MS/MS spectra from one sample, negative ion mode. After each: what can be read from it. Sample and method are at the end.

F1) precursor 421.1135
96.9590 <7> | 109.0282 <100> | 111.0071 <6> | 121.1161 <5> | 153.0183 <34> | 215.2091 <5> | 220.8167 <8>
Ion formula C20H21O10-; adduct and structure open.

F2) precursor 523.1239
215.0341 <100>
Best ion formula, uncertain: C27H23O11-. Confidence 0.83.
Chance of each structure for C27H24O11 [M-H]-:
O=C(C=Cc1ccc(O)cc1)OCC1OC(Oc2cccc3cc4c(c(O)c23)C(=O)OC4)C(O)C(O)C1O: 11%
other: 89%
Peak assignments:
215.0341 C12H7O4-

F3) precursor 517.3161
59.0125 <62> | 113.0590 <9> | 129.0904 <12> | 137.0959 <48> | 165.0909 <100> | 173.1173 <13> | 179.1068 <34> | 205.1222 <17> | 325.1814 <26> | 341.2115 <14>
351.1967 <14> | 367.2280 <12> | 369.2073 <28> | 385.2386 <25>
Ion formula C30H45O7-; adduct and structure open.

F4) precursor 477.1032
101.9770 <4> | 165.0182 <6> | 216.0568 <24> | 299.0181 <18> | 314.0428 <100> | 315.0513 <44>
[M-H]- of C22H22O12; probably Rhamnetin 3-galactoside, COc1cc(O)c2c(=O)c(OC3OC(CO)C(O)C(O)C3O)c(-c3ccc(O)c(O)c3)oc2c1 or a near isomer. Class: Flavonoids. Confidence 0.84.
Chance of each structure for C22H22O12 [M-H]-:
Rhamnetin 3-galactoside, COc1cc(O)c2c(=O)c(OC3OC(CO)C(O)C(O)C3O)c(-c3ccc(O)c(O)c3)oc2c1: 14%
Isorhamnetin-3-O-glucoside, COc1cc(-c2oc3cc(O)cc(O)c3c(=O)c2OC2OC(CO)C(O)C(O)C2O)ccc1O: 8%
other: 78%
Peak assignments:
315.0513 C16H11O7-
314.0428 C16H10O7-•

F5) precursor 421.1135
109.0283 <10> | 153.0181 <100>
C20H21O10-; most likely C20H22O10 as [M-H]-. No structure assigned.

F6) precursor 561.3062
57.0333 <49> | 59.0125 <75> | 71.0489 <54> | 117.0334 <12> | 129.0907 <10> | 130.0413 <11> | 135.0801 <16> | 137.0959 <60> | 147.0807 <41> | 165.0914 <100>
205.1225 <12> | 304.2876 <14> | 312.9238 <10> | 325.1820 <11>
[M+HCOO]- of C30H44O7, probably Cucurbitacin D, CC(C)(O)C=CC(=O)C(C)(O)C1C(O)CC2(C)C3CC=C4C(CC(O)C(=O)C4(C)C)C3(C)C(=O)CC12C.

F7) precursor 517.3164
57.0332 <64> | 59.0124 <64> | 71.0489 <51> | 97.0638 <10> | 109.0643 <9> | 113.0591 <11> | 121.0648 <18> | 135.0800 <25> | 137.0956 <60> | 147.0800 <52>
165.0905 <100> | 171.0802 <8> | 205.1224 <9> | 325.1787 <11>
Ion formula C30H45O7-; adduct and structure open. This scan alone may not settle the call.

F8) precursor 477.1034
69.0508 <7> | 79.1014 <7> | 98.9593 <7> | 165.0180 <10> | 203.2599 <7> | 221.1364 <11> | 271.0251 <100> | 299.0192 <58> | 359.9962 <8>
[M-H]- of C22H22O12; probably Isorhamnetin-3-O-glucoside, COc1cc(-c2oc3cc(O)cc(O)c3c(=O)c2OC2OC(CO)C(O)C(O)C2O)ccc1O or a near isomer. Confidence 0.77.
Chance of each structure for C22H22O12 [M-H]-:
Isorhamnetin-3-O-glucoside, COc1cc(-c2oc3cc(O)cc(O)c3c(=O)c2OC2OC(CO)C(O)C(O)C2O)ccc1O: 15%
6-Methoxykaempferol 3-O-glucoside, COc1c(O)cc2oc(-c3ccc(O)cc3)c(OC3OC(CO)C(O)C(O)C3O)c(=O)c2c1O: 9%
Tamarixin, COc1ccc(-c2oc3cc(O)cc(O)c3c(=O)c2OC2OC(CO)C(O)C(O)C2O)cc1O: 4%
COc1c(O)cc(O)c2c(=O)c(OC3OC(CO)C(O)C(O)C3O)c(-c3ccc(O)cc3)oc12: 3%
other: 69%

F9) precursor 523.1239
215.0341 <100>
Best ion formula, uncertain: C27H23O11-. Confidence 0.83.
Chance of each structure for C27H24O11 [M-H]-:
O=C(C=Cc1ccc(O)cc1)OCC1OC(Oc2cccc3cc4c(c(O)c23)C(=O)OC4)C(O)C(O)C1O: 11%
other: 89%
Peak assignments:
215.0341 C12H7O4-

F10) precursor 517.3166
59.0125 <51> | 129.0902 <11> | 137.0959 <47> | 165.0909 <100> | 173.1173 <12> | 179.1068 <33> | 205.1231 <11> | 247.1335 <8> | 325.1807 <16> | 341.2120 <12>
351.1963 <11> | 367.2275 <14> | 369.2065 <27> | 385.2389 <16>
Ion formula C30H45O7-; adduct and structure open.

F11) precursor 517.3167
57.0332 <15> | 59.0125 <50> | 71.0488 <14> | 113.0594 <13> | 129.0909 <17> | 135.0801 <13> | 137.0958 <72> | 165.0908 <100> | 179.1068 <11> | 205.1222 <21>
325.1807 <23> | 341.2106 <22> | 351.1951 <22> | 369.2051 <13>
Ion formula C30H45O7-; adduct and structure open.

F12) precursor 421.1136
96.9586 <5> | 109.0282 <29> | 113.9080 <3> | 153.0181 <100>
C20H21O10-; most likely C20H22O10 as [M-H]-. No structure assigned.

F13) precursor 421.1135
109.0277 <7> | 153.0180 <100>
C20H21O10-; most likely C20H22O10 as [M-H]-. No structure assigned.

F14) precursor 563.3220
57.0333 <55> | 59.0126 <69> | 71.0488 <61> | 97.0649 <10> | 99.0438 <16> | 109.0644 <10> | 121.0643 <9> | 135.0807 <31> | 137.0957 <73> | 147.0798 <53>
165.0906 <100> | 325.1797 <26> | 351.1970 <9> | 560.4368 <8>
Ion formula C31H47O9-; adduct and structure open. This scan alone may not settle the call.

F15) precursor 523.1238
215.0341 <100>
Best ion formula, uncertain: C27H23O11-. Confidence 0.83.
Chance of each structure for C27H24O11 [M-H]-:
O=C(C=Cc1ccc(O)cc1)OCC1OC(Oc2cccc3cc4c(c(O)c23)C(=O)OC4)C(O)C(O)C1O: 11%
other: 89%
Peak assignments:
215.0341 C12H7O4-
